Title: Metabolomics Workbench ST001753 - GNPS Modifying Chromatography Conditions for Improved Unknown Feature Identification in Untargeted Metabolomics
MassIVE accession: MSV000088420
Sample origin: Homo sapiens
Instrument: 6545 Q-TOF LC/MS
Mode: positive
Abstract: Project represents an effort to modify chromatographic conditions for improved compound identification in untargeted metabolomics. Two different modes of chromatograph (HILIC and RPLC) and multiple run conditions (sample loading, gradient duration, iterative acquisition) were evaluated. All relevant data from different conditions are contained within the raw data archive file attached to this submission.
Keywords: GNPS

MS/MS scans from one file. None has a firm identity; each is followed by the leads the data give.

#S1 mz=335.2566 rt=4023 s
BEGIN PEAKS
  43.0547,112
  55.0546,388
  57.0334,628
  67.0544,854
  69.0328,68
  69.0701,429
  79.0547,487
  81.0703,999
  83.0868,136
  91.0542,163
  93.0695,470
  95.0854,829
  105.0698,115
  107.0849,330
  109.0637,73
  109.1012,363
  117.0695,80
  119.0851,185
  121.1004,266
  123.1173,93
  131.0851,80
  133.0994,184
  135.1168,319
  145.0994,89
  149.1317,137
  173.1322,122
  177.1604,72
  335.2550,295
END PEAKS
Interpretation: Ion formula probably C19H36NaO3+.

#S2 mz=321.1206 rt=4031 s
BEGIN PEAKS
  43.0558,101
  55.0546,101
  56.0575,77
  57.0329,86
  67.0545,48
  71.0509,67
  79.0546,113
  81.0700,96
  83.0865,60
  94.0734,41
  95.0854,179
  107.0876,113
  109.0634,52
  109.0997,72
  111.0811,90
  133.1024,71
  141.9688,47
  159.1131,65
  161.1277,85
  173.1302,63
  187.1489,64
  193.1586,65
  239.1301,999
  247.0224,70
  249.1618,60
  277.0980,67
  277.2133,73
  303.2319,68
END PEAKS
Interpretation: Low-mass fragments fit 111.0811 C7H11O+, 95.0854 C7H11+, 81.0700 C6H9+, 79.0546 C6H7+, 55.0546 C4H7+.

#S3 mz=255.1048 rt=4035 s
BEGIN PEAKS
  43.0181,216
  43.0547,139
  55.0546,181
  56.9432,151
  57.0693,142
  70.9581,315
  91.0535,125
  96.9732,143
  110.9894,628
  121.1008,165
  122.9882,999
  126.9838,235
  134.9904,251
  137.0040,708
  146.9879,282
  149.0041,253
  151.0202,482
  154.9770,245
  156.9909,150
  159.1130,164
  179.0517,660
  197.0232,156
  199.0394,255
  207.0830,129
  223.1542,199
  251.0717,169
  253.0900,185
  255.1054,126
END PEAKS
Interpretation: Low-mass fragments fit 121.1008 C9H13+, 57.0693 C4H9+, 55.0546 C4H7+, 43.0547 C3H7+, 43.0181 C2H3O+.

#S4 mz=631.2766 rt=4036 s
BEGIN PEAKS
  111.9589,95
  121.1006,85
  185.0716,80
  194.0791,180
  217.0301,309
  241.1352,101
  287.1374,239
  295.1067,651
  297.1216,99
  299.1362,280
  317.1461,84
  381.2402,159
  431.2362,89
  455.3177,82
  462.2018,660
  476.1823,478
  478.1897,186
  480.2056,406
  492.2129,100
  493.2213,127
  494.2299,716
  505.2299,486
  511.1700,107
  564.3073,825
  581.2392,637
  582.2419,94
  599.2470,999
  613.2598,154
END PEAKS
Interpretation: Losses from the precursor: CH4O to 599.2470. Ion formula probably C34H39N4O8+. Another ion of the same compound would help confirm this.

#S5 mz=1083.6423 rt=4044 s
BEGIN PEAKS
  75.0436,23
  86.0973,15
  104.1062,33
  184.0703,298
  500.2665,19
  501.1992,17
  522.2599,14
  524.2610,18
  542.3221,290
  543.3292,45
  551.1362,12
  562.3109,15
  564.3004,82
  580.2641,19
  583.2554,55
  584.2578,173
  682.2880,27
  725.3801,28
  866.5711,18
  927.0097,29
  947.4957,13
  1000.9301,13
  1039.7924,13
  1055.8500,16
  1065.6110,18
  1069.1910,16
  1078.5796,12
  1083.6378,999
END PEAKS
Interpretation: Ion formula probably C56H97N2O14P2+. A better scan would help confirm this.

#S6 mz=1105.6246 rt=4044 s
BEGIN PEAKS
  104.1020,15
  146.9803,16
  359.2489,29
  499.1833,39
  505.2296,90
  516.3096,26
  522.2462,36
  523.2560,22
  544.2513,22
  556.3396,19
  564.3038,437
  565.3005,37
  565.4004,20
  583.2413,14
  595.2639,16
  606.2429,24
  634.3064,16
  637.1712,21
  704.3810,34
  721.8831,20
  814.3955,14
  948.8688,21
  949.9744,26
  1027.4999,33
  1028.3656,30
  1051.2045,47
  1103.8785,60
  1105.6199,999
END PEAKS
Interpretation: Ion formula probably C56H96N2NaO14P2+. A better scan would help confirm this.

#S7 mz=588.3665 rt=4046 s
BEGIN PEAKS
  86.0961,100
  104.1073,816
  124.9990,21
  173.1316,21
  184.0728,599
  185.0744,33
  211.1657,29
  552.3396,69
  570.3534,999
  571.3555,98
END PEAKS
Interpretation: Losses from the precursor: H2O to 570.3534. Ion C30H55NO8P+, likely [M+H]+ of C30H54NO8P; structure open.

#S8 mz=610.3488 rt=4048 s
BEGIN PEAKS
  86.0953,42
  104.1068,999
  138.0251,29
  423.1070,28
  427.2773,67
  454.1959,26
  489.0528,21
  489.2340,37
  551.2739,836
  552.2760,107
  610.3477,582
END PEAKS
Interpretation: Losses from the precursor: C3H9N to 551.2739. Fragment formulas: 551.2739 C27H45NaO8P+, 104.1068 C5H14NO+, 86.0953 C5H12N+. Likely the lipid PC 22:3 (C30H54NO8P, [M+Na]+).

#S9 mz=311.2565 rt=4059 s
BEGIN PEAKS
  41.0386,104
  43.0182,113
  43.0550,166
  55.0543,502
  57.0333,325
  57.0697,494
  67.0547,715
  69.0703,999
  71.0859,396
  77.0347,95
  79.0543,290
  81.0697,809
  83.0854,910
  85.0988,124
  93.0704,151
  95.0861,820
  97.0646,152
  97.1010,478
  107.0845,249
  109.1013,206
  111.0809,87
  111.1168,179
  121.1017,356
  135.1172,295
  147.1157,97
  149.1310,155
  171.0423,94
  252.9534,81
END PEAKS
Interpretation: Tentatively the lipid MG 16:1 (C19H36O4, [M+H-H2O]+).

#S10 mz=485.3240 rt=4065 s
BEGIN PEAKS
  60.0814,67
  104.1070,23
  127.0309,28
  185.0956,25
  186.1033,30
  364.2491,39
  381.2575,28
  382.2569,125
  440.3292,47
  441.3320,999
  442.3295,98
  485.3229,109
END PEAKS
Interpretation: Losses from the precursor: CO2 to 441.3320. Low-mass fragments fit 60.0814 C3H10N+.

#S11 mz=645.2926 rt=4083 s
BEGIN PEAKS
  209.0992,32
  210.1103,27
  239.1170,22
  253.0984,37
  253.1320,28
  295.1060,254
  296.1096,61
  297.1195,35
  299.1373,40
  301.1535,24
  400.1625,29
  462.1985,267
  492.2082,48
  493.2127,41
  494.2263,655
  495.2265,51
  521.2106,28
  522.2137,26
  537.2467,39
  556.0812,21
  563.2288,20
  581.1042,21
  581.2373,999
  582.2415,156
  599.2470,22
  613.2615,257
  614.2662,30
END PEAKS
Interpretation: Ion formula probably C35H41N4O8+. Likely class: Tetrapyrroles and derivatives.

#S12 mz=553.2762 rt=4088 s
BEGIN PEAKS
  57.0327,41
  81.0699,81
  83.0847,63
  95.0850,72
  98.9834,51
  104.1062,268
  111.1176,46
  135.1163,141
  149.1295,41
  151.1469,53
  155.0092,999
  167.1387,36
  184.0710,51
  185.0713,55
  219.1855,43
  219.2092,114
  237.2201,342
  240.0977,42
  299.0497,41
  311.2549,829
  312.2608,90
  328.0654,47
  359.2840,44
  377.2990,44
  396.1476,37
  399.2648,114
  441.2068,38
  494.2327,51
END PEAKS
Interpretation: Fragments: 311.2549 C19H35O3+, 237.2201 C16H29O+, 155.0092 C3H8O5P+, 135.1163 C10H15+. Tentatively the lipid LPI 16:1 (C25H47O12P, [M+H-H2O]+).

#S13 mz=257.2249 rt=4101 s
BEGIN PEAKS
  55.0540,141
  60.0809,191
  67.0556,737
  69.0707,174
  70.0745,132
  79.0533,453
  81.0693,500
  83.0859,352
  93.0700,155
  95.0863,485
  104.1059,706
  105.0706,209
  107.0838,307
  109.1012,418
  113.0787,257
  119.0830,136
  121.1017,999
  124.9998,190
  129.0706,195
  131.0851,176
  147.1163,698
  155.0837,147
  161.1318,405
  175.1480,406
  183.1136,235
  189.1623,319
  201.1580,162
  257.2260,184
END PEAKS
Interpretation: Losses from the precursor: C5H8 to 189.1623. Ion formula probably C19H29+.

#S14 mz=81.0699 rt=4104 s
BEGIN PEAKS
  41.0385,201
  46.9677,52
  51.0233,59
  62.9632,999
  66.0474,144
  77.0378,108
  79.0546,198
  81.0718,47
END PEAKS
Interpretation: Ion formula probably C6H9+. Possibly formed in the source. Much of the strong signal is not assigned to this ion.

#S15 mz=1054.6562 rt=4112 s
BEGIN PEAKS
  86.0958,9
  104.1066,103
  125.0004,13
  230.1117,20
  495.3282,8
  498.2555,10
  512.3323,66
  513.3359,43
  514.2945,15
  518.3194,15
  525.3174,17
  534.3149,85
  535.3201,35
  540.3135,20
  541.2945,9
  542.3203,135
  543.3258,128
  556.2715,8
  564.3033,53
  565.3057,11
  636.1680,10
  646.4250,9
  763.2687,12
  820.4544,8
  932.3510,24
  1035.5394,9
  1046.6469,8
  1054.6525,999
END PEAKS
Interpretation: Low-mass fragments fit 104.1066 C5H14NO+, 86.0958 C5H12N+.
